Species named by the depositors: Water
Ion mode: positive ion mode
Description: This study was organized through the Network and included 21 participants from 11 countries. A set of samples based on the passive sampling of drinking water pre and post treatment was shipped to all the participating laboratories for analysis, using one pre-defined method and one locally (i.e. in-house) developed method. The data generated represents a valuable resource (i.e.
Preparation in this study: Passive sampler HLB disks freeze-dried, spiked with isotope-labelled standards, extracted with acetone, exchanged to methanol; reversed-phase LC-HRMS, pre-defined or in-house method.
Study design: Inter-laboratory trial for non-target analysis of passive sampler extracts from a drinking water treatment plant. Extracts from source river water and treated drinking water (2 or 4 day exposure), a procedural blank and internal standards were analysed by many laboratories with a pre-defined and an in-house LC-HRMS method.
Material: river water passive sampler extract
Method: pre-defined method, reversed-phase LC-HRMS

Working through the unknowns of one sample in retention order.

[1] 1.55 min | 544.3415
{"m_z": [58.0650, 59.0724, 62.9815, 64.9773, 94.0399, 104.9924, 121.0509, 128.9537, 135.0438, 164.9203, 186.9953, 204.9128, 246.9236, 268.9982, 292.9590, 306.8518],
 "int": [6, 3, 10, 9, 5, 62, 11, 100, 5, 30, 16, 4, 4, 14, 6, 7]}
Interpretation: Fragments with one fitting formula: 58.0650 C3H8N+.

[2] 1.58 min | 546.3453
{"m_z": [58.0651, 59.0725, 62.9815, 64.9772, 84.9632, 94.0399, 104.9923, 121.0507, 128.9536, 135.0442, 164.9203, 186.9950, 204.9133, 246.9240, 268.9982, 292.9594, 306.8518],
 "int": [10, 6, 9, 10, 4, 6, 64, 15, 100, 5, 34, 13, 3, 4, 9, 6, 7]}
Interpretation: Fragments with one fitting formula: 94.0399 C4H4N3+, 58.0651 C3H8N+.

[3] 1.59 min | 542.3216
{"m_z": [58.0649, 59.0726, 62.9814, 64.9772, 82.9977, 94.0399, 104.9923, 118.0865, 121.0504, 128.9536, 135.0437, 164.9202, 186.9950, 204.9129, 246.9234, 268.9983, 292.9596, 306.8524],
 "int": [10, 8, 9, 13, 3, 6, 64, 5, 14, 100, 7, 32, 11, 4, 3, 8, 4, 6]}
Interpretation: Fragments with one fitting formula: 94.0399 C4H4N3+, 58.0649 C3H8N+.

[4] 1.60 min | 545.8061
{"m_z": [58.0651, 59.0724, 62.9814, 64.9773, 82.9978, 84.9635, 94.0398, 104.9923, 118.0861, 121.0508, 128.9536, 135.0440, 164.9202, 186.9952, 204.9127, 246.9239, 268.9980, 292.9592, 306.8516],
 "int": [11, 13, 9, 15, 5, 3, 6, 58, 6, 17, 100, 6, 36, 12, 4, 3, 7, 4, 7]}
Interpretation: Fragments with one fitting formula: 118.0861 C5H12NO2+, 94.0398 C4H4N3+, 58.0651 C3H8N+.

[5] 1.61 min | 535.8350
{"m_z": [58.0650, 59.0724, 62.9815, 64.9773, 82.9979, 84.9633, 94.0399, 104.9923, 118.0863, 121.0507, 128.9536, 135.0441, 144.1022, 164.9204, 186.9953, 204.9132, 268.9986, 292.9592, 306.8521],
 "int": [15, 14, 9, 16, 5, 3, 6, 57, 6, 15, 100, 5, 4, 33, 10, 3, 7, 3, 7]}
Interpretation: Fragments with one fitting formula: 118.0863 C5H12NO2+, 94.0399 C4H4N3+, 58.0650 C3H8N+.

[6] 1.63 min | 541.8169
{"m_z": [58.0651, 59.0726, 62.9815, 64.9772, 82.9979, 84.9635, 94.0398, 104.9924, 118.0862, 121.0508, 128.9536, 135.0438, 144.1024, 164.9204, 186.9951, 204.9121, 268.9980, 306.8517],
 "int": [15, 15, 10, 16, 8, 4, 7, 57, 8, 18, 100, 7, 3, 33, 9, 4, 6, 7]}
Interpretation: Fragments with one fitting formula: 118.0862 C5H12NO2+, 94.0398 C4H4N3+, 58.0651 C3H8N+.

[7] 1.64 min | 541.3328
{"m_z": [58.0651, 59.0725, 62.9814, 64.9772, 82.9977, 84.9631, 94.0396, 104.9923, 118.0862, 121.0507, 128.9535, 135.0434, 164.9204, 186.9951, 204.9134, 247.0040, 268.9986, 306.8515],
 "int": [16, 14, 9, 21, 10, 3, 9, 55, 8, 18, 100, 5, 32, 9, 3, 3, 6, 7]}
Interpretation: Fragments with one fitting formula: 118.0862 C5H12NO2+, 94.0396 C4H4N3+, 58.0651 C3H8N+.

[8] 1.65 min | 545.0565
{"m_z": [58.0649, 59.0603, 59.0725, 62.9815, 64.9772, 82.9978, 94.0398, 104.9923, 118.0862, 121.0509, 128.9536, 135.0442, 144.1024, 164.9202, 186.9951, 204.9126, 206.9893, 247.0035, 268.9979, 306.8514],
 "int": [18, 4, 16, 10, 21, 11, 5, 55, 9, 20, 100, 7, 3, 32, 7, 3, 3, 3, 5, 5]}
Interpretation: Fragments with one fitting formula: 118.0862 C5H12NO2+, 58.0649 C3H8N+.
